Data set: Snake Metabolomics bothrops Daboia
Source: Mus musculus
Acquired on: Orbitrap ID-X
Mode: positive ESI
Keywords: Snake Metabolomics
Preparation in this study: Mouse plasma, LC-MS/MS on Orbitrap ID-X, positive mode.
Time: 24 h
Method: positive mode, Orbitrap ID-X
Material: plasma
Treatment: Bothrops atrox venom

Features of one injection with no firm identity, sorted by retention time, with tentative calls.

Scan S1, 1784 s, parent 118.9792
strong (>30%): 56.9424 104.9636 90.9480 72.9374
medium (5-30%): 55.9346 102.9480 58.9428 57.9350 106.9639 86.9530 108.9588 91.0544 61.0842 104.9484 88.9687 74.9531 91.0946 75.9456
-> Reads as inorganic or metal-containing ion. Estimated probability 0.80.

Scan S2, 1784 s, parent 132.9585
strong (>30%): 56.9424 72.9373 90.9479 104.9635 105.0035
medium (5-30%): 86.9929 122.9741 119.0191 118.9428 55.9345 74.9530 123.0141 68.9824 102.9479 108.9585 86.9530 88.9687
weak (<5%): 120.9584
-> Reads as inorganic or metal-containing ion. Estimated probability 0.80.

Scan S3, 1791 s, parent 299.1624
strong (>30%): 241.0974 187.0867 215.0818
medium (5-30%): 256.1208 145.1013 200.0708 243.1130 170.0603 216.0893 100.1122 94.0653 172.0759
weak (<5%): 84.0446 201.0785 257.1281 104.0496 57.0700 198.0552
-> Ion formula C17H24NaO3+; adduct and structure open. This ion alone may not settle the call.

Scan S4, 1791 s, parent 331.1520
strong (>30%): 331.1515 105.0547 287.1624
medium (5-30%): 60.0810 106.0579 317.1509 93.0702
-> Ion formula probably C17H24NaO5+. Estimated probability 0.51.
Peak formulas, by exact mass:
93.0702 C7H9+
105.0547 C4H9O3+
287.1624 C16H24NaO3+
331.1515 precursor

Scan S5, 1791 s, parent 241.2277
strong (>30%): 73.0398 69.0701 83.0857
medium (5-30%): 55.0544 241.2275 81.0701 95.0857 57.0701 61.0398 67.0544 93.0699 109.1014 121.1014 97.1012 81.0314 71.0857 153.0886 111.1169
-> Ion formula probably C14H29N2O+. Estimated probability 0.76.
Peak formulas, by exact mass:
55.0544 C4H7+
57.0701 C4H9+
67.0544 C5H7+
69.0701 C5H9+
71.0857 C5H11+
73.0398 C2H5N2O+
81.0701 C6H9+
83.0857 C6H11+
93.0699 C7H9+
95.0857 C7H11+
97.1012 C7H13+
109.1014 C8H13+
111.1169 C8H15+
121.1014 C9H13+
241.2275 precursor

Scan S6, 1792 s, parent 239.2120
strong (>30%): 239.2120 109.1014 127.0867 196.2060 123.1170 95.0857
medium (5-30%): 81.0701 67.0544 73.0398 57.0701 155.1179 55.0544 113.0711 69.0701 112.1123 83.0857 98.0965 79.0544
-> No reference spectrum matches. Ranked ion formulas (unconfirmed): C14H27N2O+, score 0.73. If right, neutral C14H26N2O, [M+H]+. If C14H27N2O+: assigned ions: 196.2060 C13H26N+, 155.1179 C8H15N2O+, 127.0867 C6H11N2O+, 123.1170 C9H15+, 113.0711 C5H9N2O+, 112.1123 C7H14N+, 109.1014 C8H13+, 98.0965 C6H12N+, 95.0857 C7H11+, 83.0857 C6H11+, 81.0701 C6H9+, 79.0544 C6H7+, 73.0398 C2H5N2O+, 69.0701 C5H9+, 67.0544 C5H7+, 57.0701 C4H9+, 55.0544 C4H7+. Neutral losses: HNCO to 196.2060.

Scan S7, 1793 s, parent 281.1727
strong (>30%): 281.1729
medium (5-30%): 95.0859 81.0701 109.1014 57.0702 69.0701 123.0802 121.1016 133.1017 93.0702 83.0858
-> Likely formula C14H26O4 ([M+Na]+, ion C14H26NaO4+). This scan alone may not settle the call. Estimated probability 0.74.
Candidates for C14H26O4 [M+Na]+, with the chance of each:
Tetradecanedioic acid, O=C(O)CCCCCCCCCCCCC(=O)O 0.35
not listed 0.65
Peak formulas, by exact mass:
57.0702 C4H9+
69.0701 C5H9+
81.0701 C6H9+
83.0858 C6H11+
93.0702 C7H9+
95.0859 C7H11+
109.1014 C8H13+
121.1016 C9H13+
123.0802 C8H11O+
133.1017 C10H13+
281.1729 precursor

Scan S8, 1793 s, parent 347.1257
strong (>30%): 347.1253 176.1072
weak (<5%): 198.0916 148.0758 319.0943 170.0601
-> Ion formula C20H20NaO4+; adduct and structure open. This ion alone may not settle the call.

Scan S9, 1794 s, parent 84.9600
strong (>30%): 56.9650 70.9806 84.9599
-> Likely calcium adduct ion: CaCHO2+. Estimated probability 0.93.

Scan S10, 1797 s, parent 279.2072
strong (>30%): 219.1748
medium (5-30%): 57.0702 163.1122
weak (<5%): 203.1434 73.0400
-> Likely formula C16H26N2O2 ([M+H]+, ion C16H27N2O2+). Estimated probability 0.78.
Candidates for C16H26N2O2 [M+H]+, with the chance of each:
CN(Cc1cc(C(C)(C)C)c(O)c(C(C)(C)C)c1)N=O (in silico) 0.14
(3,5-ditert-butyl-4-hydroxyphenyl)methylurea, CC(C)(C)c1cc(CNC(N)=O)cc(C(C)(C)C)c1O 0.11
not listed 0.75
Peak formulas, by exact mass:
57.0702 C4H9+
163.1122 C11H15O+
203.1434 C14H19O+
219.1748 C15H23O+

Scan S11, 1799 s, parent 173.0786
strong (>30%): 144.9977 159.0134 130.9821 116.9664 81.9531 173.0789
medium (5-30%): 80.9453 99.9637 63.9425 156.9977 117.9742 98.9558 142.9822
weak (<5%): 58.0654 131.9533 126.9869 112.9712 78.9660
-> Ion formula probably C6H14NaO4+. Some main peaks are unassigned, so the spectrum may be mixed.

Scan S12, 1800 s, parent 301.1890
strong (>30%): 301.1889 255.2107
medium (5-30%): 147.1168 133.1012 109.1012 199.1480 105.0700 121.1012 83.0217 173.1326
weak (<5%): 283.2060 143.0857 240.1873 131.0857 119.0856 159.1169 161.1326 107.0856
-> Likely formula C16H26N2O2 ([M+Na]+, ion C16H26N2NaO2+). This ion alone may not settle the call. Estimated probability 0.81.
Peak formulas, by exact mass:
105.0700 C8H9+
107.0856 C8H11+
109.1012 C8H13+
119.0856 C9H11+
121.1012 C9H13+
131.0857 C10H11+
133.1012 C10H13+
143.0857 C11H11+
147.1168 C11H15+
159.1169 C12H15+
161.1326 C12H17+
173.1326 C13H17+
199.1480 C15H19+
301.1889 precursor

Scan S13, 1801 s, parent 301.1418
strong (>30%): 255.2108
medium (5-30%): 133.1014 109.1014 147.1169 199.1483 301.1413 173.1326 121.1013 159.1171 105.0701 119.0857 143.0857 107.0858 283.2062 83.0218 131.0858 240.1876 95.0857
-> Likely formula C16H22O4 ([M+Na]+, ion C16H22NaO4+). Estimated probability 0.83.
Peak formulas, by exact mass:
95.0857 C7H11+
105.0701 C8H9+
107.0858 C8H11+
109.1014 C8H13+
119.0857 C9H11+
121.1013 C9H13+
131.0858 C10H11+
133.1014 C10H13+
143.0857 C11H11+
147.1169 C11H15+
159.1171 C12H15+
173.1326 C13H17+
199.1483 C15H19+
301.1413 precursor

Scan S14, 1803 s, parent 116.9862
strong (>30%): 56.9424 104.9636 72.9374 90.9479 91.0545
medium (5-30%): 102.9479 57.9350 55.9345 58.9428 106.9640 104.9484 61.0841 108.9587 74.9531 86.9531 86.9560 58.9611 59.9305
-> Reads as inorganic or metal-containing ion. Estimated probability 0.80.

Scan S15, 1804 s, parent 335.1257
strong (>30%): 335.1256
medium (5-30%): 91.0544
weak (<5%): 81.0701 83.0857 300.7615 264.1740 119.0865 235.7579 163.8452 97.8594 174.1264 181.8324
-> Likely formula C19H20O4 ([M+Na]+, ion C19H20NaO4+). Estimated probability 0.70.
Candidates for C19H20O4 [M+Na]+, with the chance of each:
Benzyl butyl phthalate, CCCCOC(=O)c1ccccc1C(=O)OCc1ccccc1 0.33
not listed 0.67
Peak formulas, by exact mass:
81.0701 C6H9+
83.0857 C6H11+
91.0544 C7H7+
119.0865 C9H11+
335.1256 precursor

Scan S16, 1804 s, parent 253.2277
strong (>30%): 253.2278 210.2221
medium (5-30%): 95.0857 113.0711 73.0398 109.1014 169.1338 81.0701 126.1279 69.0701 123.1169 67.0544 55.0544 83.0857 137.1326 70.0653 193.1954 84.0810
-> Ion formula probably C15H29N2O+. This scan alone may not settle the call. Estimated probability 0.78.
Peak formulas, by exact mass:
55.0544 C4H7+
67.0544 C5H7+
69.0701 C5H9+
70.0653 C4H8N+
73.0398 C2H5N2O+
81.0701 C6H9+
83.0857 C6H11+
84.0810 C5H10N+
95.0857 C7H11+
109.1014 C8H13+
113.0711 C5H9N2O+
123.1169 C9H15+
126.1279 C8H16N+
137.1326 C10H17+
169.1338 C9H17N2O+
193.1954 C14H25+
210.2221 C14H28N+
253.2278 precursor

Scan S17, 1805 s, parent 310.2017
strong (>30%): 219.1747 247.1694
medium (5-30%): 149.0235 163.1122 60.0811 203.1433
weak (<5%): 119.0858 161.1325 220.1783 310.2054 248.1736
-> Likely formula C17H24O4 ([M+NH4]+, ion C17H28NO4+). Estimated probability 0.74.
Candidates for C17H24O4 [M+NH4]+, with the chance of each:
CC(C)(C)c1cc(COC=O)cc(C(C)(C)C)c1OC=O (in silico) 0.17
not listed 0.83
Peak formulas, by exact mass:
149.0235 C8H5O3+
163.1122 C11H15O+
203.1433 C14H19O+
219.1747 C15H23O+
247.1694 C16H23O2+
310.2054 precursor

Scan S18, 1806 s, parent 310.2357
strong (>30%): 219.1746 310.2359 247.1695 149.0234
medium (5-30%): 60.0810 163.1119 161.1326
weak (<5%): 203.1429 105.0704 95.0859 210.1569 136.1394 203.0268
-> Ion formula C16H33NNaO3+; adduct and structure open. This ion alone may not settle the call.

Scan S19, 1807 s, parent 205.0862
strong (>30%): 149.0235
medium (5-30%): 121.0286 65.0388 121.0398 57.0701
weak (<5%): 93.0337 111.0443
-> Likely Monobutyl phthalate, CCCCOC(=O)c1ccccc1C(=O)O (C12H14O4, [M+H-H2O]+). Estimated probability 0.70.
Candidates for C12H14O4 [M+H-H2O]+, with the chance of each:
Monobutyl phthalate, CCCCOC(=O)c1ccccc1C(=O)O 0.70
not listed 0.30
Peak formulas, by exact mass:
57.0701 C4H9+
65.0388 C5H5+
93.0337 C6H5O+
121.0286 C7H5O2+
149.0235 C8H5O3+

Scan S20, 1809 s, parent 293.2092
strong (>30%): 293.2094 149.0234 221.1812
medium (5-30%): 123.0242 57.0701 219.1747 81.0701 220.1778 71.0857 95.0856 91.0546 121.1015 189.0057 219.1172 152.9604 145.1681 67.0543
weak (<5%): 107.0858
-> Ion formula probably C16H30NaO3+.

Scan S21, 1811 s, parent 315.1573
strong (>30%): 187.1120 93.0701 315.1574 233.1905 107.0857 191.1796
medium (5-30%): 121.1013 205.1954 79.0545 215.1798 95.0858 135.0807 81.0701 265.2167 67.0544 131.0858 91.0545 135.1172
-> Likely formula C17H24O4 ([M+Na]+, ion C17H24NaO4+). Estimated probability 0.89.
Peak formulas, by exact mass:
67.0544 C5H7+
79.0545 C6H7+
81.0701 C6H9+
91.0545 C7H7+
93.0701 C7H9+
95.0858 C7H11+
107.0857 C8H11+
121.1013 C9H13+
131.0858 C10H11+
135.0807 C9H11O+
135.1172 C10H15+
187.1120 C13H15O+
191.1796 C14H23+
315.1574 precursor

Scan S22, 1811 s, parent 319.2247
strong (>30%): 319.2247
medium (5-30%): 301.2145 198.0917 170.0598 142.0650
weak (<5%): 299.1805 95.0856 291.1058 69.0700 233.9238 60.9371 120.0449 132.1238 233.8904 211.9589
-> Ion formula C18H32NaO3+; adduct and structure open. This scan alone may not settle the call.

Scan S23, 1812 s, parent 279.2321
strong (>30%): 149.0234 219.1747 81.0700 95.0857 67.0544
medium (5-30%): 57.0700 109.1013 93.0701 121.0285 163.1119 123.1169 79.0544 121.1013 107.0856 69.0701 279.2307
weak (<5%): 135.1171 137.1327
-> Ion formula C18H31O2+; adduct and structure open. Estimated probability 1.00.
Peak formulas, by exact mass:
57.0700 C4H9+
67.0544 C5H7+
69.0701 C5H9+
79.0544 C6H7+
81.0700 C6H9+
93.0701 C7H9+
95.0857 C7H11+
107.0856 C8H11+
109.1013 C8H13+
121.1013 C9H13+
123.1169 C9H15+
135.1171 C10H15+
137.1327 C10H17+
163.1119 C11H15O+
219.1747 C15H23O+
279.2307 precursor

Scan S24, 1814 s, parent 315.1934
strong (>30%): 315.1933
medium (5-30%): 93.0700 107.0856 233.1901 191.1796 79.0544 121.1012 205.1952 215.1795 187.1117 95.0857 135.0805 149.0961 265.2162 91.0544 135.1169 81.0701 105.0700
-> Ion formula probably C18H28NaO3+. Estimated probability 0.69.
Peak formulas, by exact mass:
79.0544 C6H7+
81.0701 C6H9+
91.0544 C7H7+
93.0700 C7H9+
95.0857 C7H11+
105.0700 C8H9+
107.0856 C8H11+
121.1012 C9H13+
135.0805 C9H11O+
135.1169 C10H15+
149.0961 C10H13O+
187.1117 C13H15O+
191.1796 C14H23+
205.1952 C15H25+
215.1795 C16H23+
233.1901 C16H25O+
315.1933 precursor

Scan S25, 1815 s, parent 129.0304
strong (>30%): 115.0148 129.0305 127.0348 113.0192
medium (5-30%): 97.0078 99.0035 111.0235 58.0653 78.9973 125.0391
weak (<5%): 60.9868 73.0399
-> Likely magnesium adduct ion: MgC6H5N2+. Estimated probability 0.94.
